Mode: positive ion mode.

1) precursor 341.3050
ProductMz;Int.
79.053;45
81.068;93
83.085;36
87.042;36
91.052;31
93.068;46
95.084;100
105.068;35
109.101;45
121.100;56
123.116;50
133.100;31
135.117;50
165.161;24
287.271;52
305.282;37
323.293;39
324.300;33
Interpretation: Ion formula C21H41O3+; adduct and structure open. A better scan would help confirm this. Estimated probability 0.97. RT = 331 s.
Peak assignments: m/z 83.085 C6H11+; m/z 95.084 C7H11+; m/z 109.101 C8H13+; m/z 121.100 C9H13+; m/z 123.116 C9H15+; m/z 133.100 C10H13+; m/z 135.117 C10H15+; m/z 305.282 C21H37O+ (loss of 2 H2O); m/z 323.293 C21H39O2+ (loss of H2O)
Possible structures for C21H40O3 [M+H]+ (probability): 0.06 11-[3-(2-hydroxyoctyl)oxiran-2-yl]undecan-2-one, CCCCCCC(O)CC1OC1CCCCCCCCCC(C)=O; 0.05 CCCCCC(O)CCC1C2CC(CO2)C1CCCCCCCO; 0.89 none of these

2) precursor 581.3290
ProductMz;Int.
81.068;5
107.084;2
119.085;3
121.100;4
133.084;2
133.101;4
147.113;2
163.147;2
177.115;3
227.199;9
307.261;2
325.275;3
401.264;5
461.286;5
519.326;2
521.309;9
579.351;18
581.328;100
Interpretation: Tentative composition C29H50NaO10+. Estimated probability 0.53. RT = 331 s.
Peak assignments: m/z 107.084 C8H11+; m/z 119.085 C9H11+; m/z 133.101 C10H13+; m/z 163.147 C12H19+; m/z 227.199 C14H27O2+; m/z 401.264 C23H38NaO4+ (loss of C6H12O6); m/z 519.326 C28H48NaO7+ (loss of CH2O3); m/z 581.328 precursor

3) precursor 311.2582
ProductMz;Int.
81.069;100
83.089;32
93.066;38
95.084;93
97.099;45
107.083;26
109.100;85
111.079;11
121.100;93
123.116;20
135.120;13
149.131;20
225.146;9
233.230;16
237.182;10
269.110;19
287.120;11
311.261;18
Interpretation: Ion formula C19H35O3+; adduct and structure open. Likely class: Fatty Acyls. A better scan would help confirm this. Estimated probability 0.98. RT = 316 s.
Peak assignments: m/z 81.069 C6H9+; m/z 95.084 C7H11+; m/z 109.100 C8H13+; m/z 111.079 C7H11O+; m/z 123.116 C9H15+ (loss of C10H20O3); m/z 149.131 C11H17+ (loss of C8H18O3)

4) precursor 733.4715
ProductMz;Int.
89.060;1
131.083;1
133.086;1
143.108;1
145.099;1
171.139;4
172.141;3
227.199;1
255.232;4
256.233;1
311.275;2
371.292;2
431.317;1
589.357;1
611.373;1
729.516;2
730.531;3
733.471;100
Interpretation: Low-mass fragments fit 133.086 C6H13O3+, 89.060 C4H9O2+. RT = 352 s

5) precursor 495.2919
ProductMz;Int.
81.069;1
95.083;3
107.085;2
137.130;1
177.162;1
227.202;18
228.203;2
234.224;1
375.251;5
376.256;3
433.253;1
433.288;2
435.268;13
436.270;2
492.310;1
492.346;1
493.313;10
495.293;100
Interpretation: Tentative composition C25H44NaO8+. A better scan would help confirm this. RT = 330 s

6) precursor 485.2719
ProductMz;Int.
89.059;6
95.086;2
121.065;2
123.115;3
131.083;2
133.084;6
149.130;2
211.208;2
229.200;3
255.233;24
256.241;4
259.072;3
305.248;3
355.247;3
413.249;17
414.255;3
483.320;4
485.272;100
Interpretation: Low-mass fragments fit 89.059 C4H9O2+. RT = 334 s

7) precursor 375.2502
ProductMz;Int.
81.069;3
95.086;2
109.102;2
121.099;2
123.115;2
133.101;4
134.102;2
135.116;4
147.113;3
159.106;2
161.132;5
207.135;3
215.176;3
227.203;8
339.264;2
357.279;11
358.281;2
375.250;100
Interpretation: Tentative composition C21H36NaO4+. Estimated probability 0.53. RT = 313 s.
Peak assignments: m/z 81.069 C6H9+; m/z 95.086 C7H11+; m/z 133.101 C10H13+; m/z 135.116 C10H15+; m/z 161.132 C12H17+; m/z 207.135 C11H20NaO2+ (loss of C10H16O2); m/z 375.250 precursor

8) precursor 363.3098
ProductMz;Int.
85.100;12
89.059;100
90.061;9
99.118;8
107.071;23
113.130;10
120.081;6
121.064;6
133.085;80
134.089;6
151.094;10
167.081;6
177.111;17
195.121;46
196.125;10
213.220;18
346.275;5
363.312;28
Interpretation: [M+H]+ of C20H42O5; a weak lead is 3,6,9,12-Tetraoxatetracosan-1-ol, CCCCCCCCCCCCOCCOCCOCCOCCO or something close to it. Likely class: Organooxygen compounds. Estimated probability 0.56. RT = 324 s.
Peak assignments: m/z 85.100 C6H13+; m/z 107.071 C4H11O3+; m/z 121.064 C8H9O+; m/z 195.121 C8H19O5+ (loss of C12H24); m/z 213.220 C14H29O+ (loss of C6H14O4)
Possible structures for C20H42O5 [M+H]+ (probability): 0.40 3,6,9,12-Tetraoxatetracosan-1-ol, CCCCCCCCCCCCOCCOCCOCCOCCO; 0.60 none of these

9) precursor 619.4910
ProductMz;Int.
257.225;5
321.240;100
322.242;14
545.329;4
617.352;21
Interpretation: Tentative composition C36H68NaO6+. Estimated probability 0.82. RT = 329 s.
Peak assignments: m/z 257.225 C19H29+

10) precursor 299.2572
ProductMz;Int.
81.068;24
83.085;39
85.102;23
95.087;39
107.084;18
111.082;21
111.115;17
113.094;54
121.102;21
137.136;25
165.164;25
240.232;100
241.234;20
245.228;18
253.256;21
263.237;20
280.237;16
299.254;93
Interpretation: Low-mass fragments fit 83.085 C6H11+. RT = 323 s

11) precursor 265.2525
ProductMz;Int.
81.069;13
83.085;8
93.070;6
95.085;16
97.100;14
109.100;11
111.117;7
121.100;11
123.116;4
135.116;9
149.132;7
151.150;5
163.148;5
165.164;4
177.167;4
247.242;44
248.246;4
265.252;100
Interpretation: Ion formula C18H33O+; adduct and structure open. Likely class: Fatty Acyls. Estimated probability 1.00. RT = 317 s.
Peak assignments: m/z 81.069 C6H9+ (loss of C12H24O); m/z 83.085 C6H11+ (loss of C12H22O); m/z 93.070 C7H9+ (loss of C11H24O); m/z 95.085 C7H11+ (loss of C11H22O); m/z 109.100 C8H13+ (loss of C10H20O); m/z 111.117 C8H15+ (loss of C10H18O); m/z 121.100 C9H13+ (loss of C9H20O); m/z 123.116 C9H15+ (loss of C9H18O); m/z 135.116 C10H15+ (loss of C8H18O); m/z 149.132 C11H17+ (loss of C7H16O); m/z 163.148 C12H19+ (loss of C6H14O); m/z 165.164 C12H21+ (loss of C6H12O); m/z 265.252 precursor

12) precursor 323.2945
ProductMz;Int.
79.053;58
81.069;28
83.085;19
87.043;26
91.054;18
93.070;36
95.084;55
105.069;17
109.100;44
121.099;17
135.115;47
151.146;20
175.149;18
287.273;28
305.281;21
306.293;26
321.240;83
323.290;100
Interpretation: Precursor loses 2 H2O to 287.273. Low-mass fragments fit 109.100 C8H13+, 105.069 C8H9+, 95.084 C7H11+, 93.070 C7H9+, 91.054 C7H7+, 87.043 C4H7O2+, 83.085 C6H11+, 81.069 C6H9+, 79.053 C6H7+. RT = 331 s

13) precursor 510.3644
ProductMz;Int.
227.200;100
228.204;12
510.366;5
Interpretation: C25H52NO9+; most likely C25H48O9 as [M+NH4]+. No structure assigned. Estimated probability 0.79. RT = 333 s.
Peak assignments: m/z 227.200 C14H27O2+; m/z 510.366 precursor
Possible structures for C25H48O9 [M+NH4]+ (probability): 0.47 CCCCCCCCCCCC(=O)OCCOCCOCCOCCOCCOCCC(=O)O; 0.17 CCCCCCCCCCCC(=O)OCCOCCOCCOCCOCCOCC(=O)OC; 0.36 none of these

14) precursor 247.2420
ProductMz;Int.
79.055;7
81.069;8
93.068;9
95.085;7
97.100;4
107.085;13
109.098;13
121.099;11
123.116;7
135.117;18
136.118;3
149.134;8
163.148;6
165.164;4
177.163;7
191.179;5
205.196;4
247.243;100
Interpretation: Precursor loses C4H8 to 191.179. Low-mass fragments fit 163.148 C12H19+, 135.117 C10H15+, 123.116 C9H15+, 107.085 C8H11+, 95.085 C7H11+. RT = 316 s

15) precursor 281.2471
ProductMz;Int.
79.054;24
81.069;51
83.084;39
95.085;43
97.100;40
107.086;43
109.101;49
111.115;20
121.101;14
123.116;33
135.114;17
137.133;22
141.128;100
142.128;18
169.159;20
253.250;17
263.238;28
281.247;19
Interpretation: Ion formula C18H33O2+; adduct and structure open. A better scan would help confirm this. Estimated probability 0.97. RT = 329 s.
Peak assignments: m/z 79.054 C6H7+; m/z 81.069 C6H9+; m/z 95.085 C7H11+ (loss of C11H22O2); m/z 97.100 C7H13+ (loss of C11H20O2); m/z 107.086 C8H11+ (loss of C10H22O2); m/z 109.101 C8H13+ (loss of C10H20O2); m/z 121.101 C9H13+ (loss of C9H20O2); m/z 123.116 C9H15+ (loss of C9H18O2); m/z 137.133 C10H17+ (loss of C8H16O2); m/z 281.247 precursor

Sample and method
Species: Homo sapiens
MS platform: maXis
Sample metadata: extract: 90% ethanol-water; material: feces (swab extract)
Project: AMG Veg 500 09222016
